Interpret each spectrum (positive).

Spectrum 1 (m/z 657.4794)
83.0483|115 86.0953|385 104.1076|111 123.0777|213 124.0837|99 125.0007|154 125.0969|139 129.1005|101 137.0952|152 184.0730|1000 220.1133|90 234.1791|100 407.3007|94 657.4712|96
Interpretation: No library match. No formula scored well. Low-mass fragments fit 104.1076 C5H14NO+, 86.0953 C5H12N+. Eluted at 2.8 min.

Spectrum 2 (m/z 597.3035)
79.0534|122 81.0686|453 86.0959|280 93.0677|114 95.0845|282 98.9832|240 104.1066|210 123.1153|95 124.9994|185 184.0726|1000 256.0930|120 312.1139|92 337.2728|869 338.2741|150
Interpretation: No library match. No formula scored well. Low-mass fragments fit 104.1066 C5H14NO+, 86.0959 C5H12N+. Eluted at 2.9 min.

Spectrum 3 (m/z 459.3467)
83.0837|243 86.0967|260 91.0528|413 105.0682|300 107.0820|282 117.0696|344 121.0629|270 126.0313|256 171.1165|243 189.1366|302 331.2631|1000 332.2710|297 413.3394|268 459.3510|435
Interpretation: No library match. No formula scored well. Losses from the precursor: CH2O2 to 413.3394. Low-mass fragments fit 117.0696 C9H9+, 86.0967 C5H12N+, 83.0837 C6H11+. Eluted at 2.9 min.

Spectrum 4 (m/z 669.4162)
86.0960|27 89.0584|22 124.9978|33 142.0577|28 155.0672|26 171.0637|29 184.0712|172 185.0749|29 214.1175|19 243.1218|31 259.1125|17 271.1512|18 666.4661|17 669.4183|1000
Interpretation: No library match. No formula scored well. Low-mass fragments fit 89.0584 C4H9O2+, 86.0960 C5H12N+. Eluted at 3.1 min.

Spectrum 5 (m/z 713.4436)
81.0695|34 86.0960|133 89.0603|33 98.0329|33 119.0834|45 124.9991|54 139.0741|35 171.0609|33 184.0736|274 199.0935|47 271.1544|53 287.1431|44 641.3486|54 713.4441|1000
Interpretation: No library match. No formula scored well. Low-mass fragments fit 98.0329 C3H4N3O+, 89.0603 C4H9O2+, 86.0960 C5H12N+, 81.0695 C6H9+. Eluted at 3.1 min.

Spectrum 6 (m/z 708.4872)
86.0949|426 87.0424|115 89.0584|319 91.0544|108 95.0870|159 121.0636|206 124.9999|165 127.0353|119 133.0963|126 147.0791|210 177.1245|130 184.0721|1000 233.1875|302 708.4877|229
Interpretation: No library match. No formula scored well. Low-mass fragments fit 91.0544 C7H7+, 89.0584 C4H9O2+, 87.0424 C4H7O2+, 86.0949 C5H12N+. Eluted at 3.1 min.

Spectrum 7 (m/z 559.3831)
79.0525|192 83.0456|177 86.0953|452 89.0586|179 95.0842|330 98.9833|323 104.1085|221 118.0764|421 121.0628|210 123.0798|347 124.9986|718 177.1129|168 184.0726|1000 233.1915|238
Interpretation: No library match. No formula scored well. Low-mass fragments fit 89.0586 C4H9O2+, 86.0953 C5H12N+. Eluted at 3.1 min.

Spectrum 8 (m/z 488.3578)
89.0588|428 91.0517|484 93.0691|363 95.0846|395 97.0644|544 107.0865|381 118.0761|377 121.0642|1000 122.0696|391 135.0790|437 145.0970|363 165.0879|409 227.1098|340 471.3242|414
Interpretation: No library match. No formula scored well. Losses from the precursor: NH3 to 471.3242. Low-mass fragments fit 89.0588 C4H9O2+. Eluted at 3.1 min.

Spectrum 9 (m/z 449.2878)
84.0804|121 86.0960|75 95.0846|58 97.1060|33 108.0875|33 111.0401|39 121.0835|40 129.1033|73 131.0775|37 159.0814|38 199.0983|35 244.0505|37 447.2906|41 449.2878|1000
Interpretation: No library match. No formula scored well. Low-mass fragments fit 121.0835 C5H13O3+, 86.0960 C5H12N+, 84.0804 C5H10N+. Eluted at 3.1 min.

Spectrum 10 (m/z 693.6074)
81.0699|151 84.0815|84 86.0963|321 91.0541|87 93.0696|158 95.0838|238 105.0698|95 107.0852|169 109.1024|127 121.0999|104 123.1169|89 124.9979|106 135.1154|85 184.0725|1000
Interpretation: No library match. No formula scored well. Low-mass fragments fit 123.1169 C9H15+, 107.0852 C8H11+, 105.0698 C8H9+, 93.0696 C7H9+, 91.0541 C7H7+, 86.0963 C5H12N+, 84.0815 C5H10N+, 81.0699 C6H9+. Eluted at 3.4 min.

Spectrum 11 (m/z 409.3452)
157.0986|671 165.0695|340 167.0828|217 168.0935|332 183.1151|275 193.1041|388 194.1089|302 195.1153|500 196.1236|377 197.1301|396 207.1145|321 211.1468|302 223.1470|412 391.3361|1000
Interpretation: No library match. Formula candidates: C29H45O+ (score 0.89, explains 75%). Assuming C29H45O+: assigned ions: 391.3361 C29H43+, 223.1470 C17H19+, 211.1468 C16H19+, 207.1145 C16H15+, 197.1301 C15H17+, 195.1153 C15H15+, 183.1151 C14H15+, 167.0828 C13H11+, 165.0695 C13H9+, 157.0986 C12H13+. Eluted at 3.5 min.

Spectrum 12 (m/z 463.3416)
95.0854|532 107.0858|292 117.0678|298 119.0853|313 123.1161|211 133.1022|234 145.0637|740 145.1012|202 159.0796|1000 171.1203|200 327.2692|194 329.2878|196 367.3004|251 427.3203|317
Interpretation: Tentative composition C28H47O5+. Eluted at 3.5 min.
Peaks: m/z 95.0854 C7H11+ | m/z 107.0858 C8H11+ | m/z 117.0678 C9H9+ | m/z 119.0853 C9H11+ | m/z 123.1161 C9H15+ | m/z 145.0637 C10H9O+ | m/z 145.1012 C11H13+ | m/z 159.0796 C11H11O+ | m/z 367.3004 C26H39O+ | m/z 427.3203 C28H43O3+

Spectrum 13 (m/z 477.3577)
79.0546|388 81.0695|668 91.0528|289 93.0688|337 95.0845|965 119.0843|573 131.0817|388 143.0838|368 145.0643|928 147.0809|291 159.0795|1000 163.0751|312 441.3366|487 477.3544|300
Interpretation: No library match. Formula candidates: C29H49O5+ (score 0.90, explains 91%). Assuming C29H49O5+: main product ions: 441.3366 C29H45O3+, 163.0751 C10H11O2+, 159.0795 C11H11O+, 147.0809 C10H11O+, 145.0643 C10H9O+, 143.0838 C11H11+, 119.0843 C9H11+, 95.0845 C7H11+, 93.0688 C7H9+, 91.0528 C7H7+, 81.0695 C6H9+, 79.0546 C6H7+. Eluted at 3.7 min.

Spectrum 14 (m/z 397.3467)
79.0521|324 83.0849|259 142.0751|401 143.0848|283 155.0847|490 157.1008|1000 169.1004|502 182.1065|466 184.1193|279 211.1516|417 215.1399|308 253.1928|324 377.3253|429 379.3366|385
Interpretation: Tentative composition C28H45O+. Eluted at 3.7 min.
Peaks: m/z 79.0521 C6H7+ | m/z 83.0849 C6H11+ | m/z 143.0848 C11H11+ | m/z 155.0847 C12H11+ | m/z 157.1008 C12H13+ | m/z 169.1004 C13H13+ | m/z 215.1399 C15H19O+ | m/z 253.1928 C19H25+ | m/z 379.3366 C28H43+
Candidates for C28H44O [M+H]+, with the chance of each: Cc1c2c(cc3c1CCC1(C)C3CCC1C(C)CCC(C)C(C)C)CC(O)CC2 0.20 | Ergosterol, CC(C)C(C)C=CC(C)C1CCC2C3=CC=C4CC(O)CCC4(C)C3CCC21C 0.11 | CC(C)C(C)CCC(C)C1CCC2C3=CC=C4CC(O)CCC4(C)C3=CCC21C 0.09 | not listed 0.60

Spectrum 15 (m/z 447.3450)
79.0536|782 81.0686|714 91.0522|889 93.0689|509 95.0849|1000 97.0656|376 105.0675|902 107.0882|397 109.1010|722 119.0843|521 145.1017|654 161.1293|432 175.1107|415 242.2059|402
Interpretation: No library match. No formula scored well. Low-mass fragments fit 109.1010 C8H13+, 97.0656 C6H9O+, 95.0849 C7H11+. Eluted at 3.8 min.

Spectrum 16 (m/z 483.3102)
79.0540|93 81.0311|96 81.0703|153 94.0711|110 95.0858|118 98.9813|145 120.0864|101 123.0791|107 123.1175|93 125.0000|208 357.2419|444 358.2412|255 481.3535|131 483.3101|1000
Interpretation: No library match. No formula scored well. Low-mass fragments fit 95.0858 C7H11+, 81.0703 C6H9+, 79.0540 C6H7+. Eluted at 3.9 min.

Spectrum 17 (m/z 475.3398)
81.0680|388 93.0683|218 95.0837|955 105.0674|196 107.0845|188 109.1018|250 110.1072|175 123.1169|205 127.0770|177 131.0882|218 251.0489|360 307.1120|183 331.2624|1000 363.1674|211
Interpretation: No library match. No formula scored well. Low-mass fragments fit 123.1169 C9H15+, 109.1018 C8H13+. Eluted at 4.1 min.

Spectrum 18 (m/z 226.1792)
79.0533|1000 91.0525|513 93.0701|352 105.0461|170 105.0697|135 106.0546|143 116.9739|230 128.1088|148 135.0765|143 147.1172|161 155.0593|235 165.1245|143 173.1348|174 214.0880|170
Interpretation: Ion formula C13H24NO2+; adduct and structure open. This scan alone may not settle the call. Eluted at 4.1 min.
Peaks: m/z 79.0533 C6H7+ | m/z 91.0525 C7H7+ | m/z 93.0701 C7H9+ | m/z 105.0697 C8H9+ | m/z 147.1172 C11H15+ | m/z 165.1245 C11H17O+

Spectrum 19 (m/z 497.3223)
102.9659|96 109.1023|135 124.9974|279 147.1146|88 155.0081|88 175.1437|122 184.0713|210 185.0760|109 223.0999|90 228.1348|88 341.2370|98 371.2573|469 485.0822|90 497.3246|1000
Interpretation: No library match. No formula scored well. Eluted at 4.1 min.

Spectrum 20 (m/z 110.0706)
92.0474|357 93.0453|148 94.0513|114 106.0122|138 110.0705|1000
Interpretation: Tentative composition C5H8N3+. Eluted at 8.5 min.

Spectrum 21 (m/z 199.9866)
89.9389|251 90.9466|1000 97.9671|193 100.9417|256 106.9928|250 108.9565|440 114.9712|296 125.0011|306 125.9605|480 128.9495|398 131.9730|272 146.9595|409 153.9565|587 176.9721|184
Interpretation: Likely inorganic or metal-containing ion. Eluted at 9.8 min.

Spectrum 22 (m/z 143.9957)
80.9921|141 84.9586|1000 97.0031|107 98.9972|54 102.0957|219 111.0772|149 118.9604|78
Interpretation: Likely inorganic or metal-containing ion. This scan alone may not settle the call. Eluted at 10.5 min.

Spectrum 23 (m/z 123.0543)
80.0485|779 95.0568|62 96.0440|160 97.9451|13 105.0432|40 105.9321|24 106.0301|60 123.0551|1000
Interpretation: [M+H]+ of C6H6N2O, probably Nicotinamide, NC(=O)c1cccnc1. Likely class: Pyridines and derivatives. Eluted at 10.5 min.
Peaks: m/z 80.0485 C5H6N+ | m/z 96.0440 C5H6NO+ | m/z 105.0432 C6H5N2+ | m/z 123.0551 C6H7N2O+ precursor
Candidates for C6H6N2O [M+H]+, with the chance of each: Nicotinamide, NC(=O)c1cccnc1 0.87 | not listed 0.13

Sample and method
Listed for the study as a whole: Mus musculus, Trypanosoma cruzi
Mass spectrometer: maXis
Preparation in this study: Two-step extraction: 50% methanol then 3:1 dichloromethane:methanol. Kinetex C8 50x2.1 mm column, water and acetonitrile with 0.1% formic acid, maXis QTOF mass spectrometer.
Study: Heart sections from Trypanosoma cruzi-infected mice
